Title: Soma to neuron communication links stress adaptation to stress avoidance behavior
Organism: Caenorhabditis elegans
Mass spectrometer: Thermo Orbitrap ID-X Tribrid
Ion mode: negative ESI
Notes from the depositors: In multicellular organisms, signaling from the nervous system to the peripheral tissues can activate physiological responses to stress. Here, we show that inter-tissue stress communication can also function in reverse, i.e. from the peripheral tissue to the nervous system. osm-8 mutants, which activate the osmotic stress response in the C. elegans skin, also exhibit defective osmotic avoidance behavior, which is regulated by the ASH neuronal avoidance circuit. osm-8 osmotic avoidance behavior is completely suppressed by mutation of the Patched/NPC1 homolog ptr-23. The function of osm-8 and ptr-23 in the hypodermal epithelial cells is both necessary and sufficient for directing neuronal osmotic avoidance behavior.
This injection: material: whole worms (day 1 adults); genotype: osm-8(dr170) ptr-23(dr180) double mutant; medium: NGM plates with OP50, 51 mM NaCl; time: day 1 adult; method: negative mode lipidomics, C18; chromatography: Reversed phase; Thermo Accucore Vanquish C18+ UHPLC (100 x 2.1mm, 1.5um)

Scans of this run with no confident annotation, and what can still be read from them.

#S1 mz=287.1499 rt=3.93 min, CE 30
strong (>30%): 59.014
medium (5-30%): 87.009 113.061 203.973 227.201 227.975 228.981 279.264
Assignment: Tentative composition C14H23O6-. Confidence 0.57. The spectrum may be mixed.

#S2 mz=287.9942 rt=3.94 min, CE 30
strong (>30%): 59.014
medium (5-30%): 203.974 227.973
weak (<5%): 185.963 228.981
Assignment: Neutral losses: C2H4O2 to 227.973. Candidate ion formulas, none certain: C8H8N3O5P2- (score 0.42, explains 82%); C6H11NO8PS- (score 0.12, explains 82%).

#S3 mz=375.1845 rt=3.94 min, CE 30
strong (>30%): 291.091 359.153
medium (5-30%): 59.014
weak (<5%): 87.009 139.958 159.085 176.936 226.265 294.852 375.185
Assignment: Candidate ion formulas, none certain: C18H31O6S- (score 0.38, explains 86%).

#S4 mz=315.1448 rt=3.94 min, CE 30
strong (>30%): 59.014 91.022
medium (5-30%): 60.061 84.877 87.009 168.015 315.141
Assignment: Tentative composition C15H23O7-. A better scan would help confirm this. Confidence 0.77.

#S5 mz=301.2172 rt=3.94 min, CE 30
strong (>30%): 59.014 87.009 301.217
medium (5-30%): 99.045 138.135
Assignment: Likely formula C20H30O2 ([M-H]-, ion C20H29O2-). A better scan would help confirm this. Confidence 0.70. The spectrum may be mixed.

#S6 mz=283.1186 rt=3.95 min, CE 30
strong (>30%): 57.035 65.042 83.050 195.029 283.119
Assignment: Tentative composition C14H19O6-. Confidence 0.65. The spectrum may be mixed.

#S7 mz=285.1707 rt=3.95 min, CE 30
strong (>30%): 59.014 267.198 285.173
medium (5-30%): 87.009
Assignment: Tentative composition C15H25O5-. Confidence 0.62. The spectrum may be mixed.

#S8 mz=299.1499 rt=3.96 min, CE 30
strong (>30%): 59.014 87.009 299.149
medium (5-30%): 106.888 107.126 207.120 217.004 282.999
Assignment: Tentative composition C15H23O6-. Another ion of the same compound would help confirm this. Confidence 0.87. The spectrum may be mixed.

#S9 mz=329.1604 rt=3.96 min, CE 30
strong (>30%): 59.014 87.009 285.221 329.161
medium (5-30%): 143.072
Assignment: Tentative composition C16H25O7-. A better scan would help confirm this. Confidence 0.83. The spectrum may be mixed.

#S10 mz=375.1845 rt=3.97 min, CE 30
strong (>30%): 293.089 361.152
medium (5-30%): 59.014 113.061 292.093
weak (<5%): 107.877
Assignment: No confident match or formula.

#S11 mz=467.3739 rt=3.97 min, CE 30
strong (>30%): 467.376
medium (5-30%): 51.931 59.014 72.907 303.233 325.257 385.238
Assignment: Tentative composition C28H51O5-. A better scan would help confirm this.

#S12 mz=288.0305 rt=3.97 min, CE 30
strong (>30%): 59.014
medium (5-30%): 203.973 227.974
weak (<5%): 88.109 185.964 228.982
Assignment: Candidate ion formulas, none certain: C11H12Cl2N3O2- (score 0.33, explains 84%). The spectrum may be mixed.

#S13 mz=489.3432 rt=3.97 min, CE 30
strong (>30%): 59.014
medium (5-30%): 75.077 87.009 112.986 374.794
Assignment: Tentative composition C26H49O8-. A better scan would help confirm this. Confidence 0.78. The spectrum may be mixed.

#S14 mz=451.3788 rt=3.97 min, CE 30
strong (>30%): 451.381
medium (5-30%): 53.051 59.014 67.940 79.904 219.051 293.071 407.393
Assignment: The ion is C28H51O4-. A better scan would help confirm this. The spectrum may be mixed.

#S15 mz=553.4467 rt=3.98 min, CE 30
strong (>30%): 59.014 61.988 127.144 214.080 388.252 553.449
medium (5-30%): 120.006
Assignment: Tentative composition C33H61O6-. A better scan would help confirm this. The spectrum may be mixed.

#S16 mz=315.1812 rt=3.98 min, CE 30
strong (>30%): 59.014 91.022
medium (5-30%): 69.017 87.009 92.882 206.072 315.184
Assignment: The ion is C16H27O6-. A better scan would help confirm this. Confidence 0.97. The spectrum may be mixed.

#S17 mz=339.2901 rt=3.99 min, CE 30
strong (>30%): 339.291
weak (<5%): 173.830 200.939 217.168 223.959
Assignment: Tentative composition C21H39O3-.

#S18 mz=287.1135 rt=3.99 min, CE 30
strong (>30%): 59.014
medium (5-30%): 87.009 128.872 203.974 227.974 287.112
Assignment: Tentative composition C13H19O7-. Confidence 0.56.

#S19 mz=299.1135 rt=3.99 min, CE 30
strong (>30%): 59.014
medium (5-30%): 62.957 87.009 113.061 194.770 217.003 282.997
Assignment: Tentative composition C14H19O7-. A better scan would help confirm this. Confidence 0.83. The spectrum may be mixed.

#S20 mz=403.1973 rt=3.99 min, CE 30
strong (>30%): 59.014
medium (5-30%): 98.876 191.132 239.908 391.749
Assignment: The ion is C19H31O9-. A better scan would help confirm this. Confidence 0.95. The spectrum may be mixed.

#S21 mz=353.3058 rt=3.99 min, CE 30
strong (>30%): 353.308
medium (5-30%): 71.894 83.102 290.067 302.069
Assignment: Tentative composition C22H41O3-. A better scan would help confirm this.

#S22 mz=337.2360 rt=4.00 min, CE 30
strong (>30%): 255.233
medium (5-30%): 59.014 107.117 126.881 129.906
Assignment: Tentative composition C18H34NaO4-. Another ion of the same compound would help confirm this. Confidence 0.55.

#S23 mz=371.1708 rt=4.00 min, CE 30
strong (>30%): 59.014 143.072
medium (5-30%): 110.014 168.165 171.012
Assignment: Tentative composition C18H27O8-. Confidence 0.85. The spectrum may be mixed.

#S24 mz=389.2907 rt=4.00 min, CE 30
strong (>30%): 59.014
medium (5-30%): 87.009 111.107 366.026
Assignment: Tentative composition C21H41O6-. Confidence 0.90. The spectrum may be mixed.

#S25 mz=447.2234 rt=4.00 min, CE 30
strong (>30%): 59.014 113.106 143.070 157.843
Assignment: The ion is C21H35O10-. A better scan would help confirm this.

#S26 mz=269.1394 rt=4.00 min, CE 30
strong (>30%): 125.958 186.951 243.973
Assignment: The ion is C14H21O5-. A better scan would help confirm this. The spectrum may be mixed.

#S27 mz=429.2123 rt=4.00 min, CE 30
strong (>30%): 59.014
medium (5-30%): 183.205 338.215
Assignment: Tentative composition C21H33O9-. A better scan would help confirm this. Confidence 0.83. The spectrum may be mixed.

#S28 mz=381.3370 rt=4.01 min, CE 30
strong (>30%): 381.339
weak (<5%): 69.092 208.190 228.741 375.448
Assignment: Tentative composition C24H45O3-. A better scan would help confirm this.

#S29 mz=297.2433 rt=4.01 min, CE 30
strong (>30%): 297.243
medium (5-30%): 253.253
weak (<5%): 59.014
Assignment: Neutral losses: CO2 to 253.253. The ion is C18H33O3-. A better scan would help confirm this. Confidence 0.96.
Candidates for C18H34O3 [M-H]-, with the chance of each: 3-pentadecyloxirane-2-carboxylic acid, CCCCCCCCCCCCCCCC1OC1C(=O)O: 0.24 | not listed: 0.76

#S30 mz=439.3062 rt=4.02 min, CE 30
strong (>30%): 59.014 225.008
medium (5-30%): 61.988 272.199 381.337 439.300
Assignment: Tentative composition C25H43O6-. A better scan would help confirm this. Confidence 0.71.

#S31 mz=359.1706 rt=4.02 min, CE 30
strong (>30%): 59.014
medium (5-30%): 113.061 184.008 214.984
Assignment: Tentative composition C17H27O8-. Confidence 0.80. The spectrum may be mixed.

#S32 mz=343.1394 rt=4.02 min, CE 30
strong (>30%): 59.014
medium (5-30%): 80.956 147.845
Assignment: Tentative composition C16H23O8-. Confidence 0.82. The spectrum may be mixed.

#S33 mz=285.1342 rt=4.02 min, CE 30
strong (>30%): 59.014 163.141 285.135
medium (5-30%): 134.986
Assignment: Tentative composition C14H21O6-. Confidence 0.51. The spectrum may be mixed.

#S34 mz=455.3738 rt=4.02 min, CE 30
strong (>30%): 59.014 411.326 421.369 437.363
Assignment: Neutral losses: H2O to 437.363. Tentative composition C27H51O5-. Confidence 0.68. The spectrum may be mixed.
